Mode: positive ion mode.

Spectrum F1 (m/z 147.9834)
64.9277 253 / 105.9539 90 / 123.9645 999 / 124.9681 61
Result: Reads as inorganic or metal-containing ion. Observed at 8.0 min.

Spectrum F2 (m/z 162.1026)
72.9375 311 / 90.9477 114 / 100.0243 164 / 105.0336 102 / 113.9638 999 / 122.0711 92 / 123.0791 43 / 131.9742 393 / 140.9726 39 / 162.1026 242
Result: Tentative composition C9H12N3+. The call may need more than this one scan. Some main peaks are unassigned, so the spectrum may be mixed. Observed at 8.0 min.

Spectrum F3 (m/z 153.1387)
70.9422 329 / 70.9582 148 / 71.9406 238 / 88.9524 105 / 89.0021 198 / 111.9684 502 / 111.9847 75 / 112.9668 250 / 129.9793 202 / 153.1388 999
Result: Tentative composition C9H17N2+. Another ion of the same compound would help confirm this. Some main peaks are unassigned, so the spectrum may be mixed. Observed at 8.1 min.

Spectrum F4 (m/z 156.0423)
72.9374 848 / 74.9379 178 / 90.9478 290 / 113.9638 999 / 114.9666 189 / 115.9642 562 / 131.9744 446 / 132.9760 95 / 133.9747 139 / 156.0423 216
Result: Tentative composition C8H7NNaO+. Another ion of the same compound would help confirm this. Some main peaks are unassigned, so the spectrum may be mixed. Observed at 8.2 min.

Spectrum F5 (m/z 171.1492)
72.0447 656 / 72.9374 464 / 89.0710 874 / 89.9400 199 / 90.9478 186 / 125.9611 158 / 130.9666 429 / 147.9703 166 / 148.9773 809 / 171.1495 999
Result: Tentative composition C9H19N2O+. The call may need more than this one scan. Observed at 8.3 min.

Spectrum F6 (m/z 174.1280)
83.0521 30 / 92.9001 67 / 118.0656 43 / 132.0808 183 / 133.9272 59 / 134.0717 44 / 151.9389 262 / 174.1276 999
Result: Tentative composition C12H16N+. Observed at 8.4 min.

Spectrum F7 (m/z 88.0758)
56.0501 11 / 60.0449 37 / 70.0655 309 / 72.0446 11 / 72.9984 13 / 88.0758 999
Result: The ion is C4H10NO+. This scan alone may not settle the call. Observed at 8.5 min.
Candidates, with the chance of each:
  Diethanolamine, OCCNCCO as [M+H-H2O]+, p=23%
  1-[(2R)-aziridin-2-yl]ethanol, CC(O)C1CN1 as [M+H]+, p=4%
  something else, p=73%

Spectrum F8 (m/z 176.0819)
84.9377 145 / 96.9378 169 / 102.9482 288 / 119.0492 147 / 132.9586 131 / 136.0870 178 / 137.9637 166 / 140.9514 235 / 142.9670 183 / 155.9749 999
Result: The ion is C9H10N3O+. This scan alone may not settle the call. Some main peaks are unassigned, so the spectrum may be mixed. Observed at 9.0 min.

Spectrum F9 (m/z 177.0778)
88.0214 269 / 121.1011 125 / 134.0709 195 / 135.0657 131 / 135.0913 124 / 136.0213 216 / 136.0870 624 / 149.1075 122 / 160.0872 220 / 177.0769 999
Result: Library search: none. No formula scored well. Losses from the precursor: HNCO to 134.0709. Observed at 9.3 min.

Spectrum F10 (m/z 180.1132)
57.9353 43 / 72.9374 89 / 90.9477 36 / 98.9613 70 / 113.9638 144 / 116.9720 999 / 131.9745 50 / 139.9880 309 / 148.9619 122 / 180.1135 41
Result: Tentative composition C9H14N3O+. The call may need more than this one scan. Some main peaks are unassigned, so the spectrum may be mixed. Observed at 9.3 min.

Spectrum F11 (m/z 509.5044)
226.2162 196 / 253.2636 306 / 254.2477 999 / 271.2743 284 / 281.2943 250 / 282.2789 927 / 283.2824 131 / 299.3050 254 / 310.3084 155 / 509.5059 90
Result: Likely N-[2-(tetradecanoylamino)ethyl]hexadecanamide, CCCCCCCCCCCCCCCC(=O)NCCNC(=O)CCCCCCCCCCCCC or a close isomer (C32H64N2O2, [M+H]+). Observed at 10.5 min.
Candidates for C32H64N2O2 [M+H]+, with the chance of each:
  N-[2-(tetradecanoylamino)ethyl]hexadecanamide, CCCCCCCCCCCCCCCC(=O)NCCNC(=O)CCCCCCCCCCCCC, p=78%
  something else, p=22%

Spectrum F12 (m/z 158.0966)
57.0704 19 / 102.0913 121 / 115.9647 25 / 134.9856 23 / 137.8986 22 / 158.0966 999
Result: Tentative composition C11H12N+. Observed at 10.5 min.

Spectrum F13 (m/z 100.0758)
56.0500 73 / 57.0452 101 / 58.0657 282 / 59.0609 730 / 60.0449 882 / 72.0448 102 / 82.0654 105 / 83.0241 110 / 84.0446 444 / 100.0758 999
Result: Likely formula C5H9NO ([M+H]+, ion C5H10NO+). Observed at 11.7 min.
Candidates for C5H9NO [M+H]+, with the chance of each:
  N-[(Z)-prop-1-enyl]acetamide, CC=CNC(C)=O, p=7%
  N-prop-1-en-2-ylacetamide, C=C(C)NC(C)=O, p=5%
  something else, p=88%

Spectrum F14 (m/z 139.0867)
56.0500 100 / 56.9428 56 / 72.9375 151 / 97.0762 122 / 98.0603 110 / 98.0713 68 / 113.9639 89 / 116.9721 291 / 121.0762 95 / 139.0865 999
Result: Tentative composition C7H11N2O+. Observed at 11.7 min.

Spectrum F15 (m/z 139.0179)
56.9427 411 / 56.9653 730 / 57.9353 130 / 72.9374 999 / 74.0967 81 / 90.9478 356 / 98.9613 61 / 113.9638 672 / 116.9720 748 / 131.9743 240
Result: Reads as inorganic or metal-containing ion. Observed at 12.0 min.

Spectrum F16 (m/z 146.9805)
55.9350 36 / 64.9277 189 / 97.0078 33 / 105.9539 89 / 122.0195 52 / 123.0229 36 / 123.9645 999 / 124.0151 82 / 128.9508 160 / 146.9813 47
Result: Reads as inorganic or metal-containing ion. Observed at 12.2 min.

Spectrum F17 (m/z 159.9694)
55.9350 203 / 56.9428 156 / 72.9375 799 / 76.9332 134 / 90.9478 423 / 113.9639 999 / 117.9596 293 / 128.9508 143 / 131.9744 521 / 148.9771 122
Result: Reads as inorganic or metal-containing ion. Observed at 12.4 min.

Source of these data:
MS platform: Q Exactive
Run details: method: C18 reversed-phase UHPLC, Q Exactive, LC-MS/MS; run type: standard; material: Sigma chemical standard mixture
Study: ONR - Primary - Standards
Keywords: metabolomics, ONR, SEED, Standards
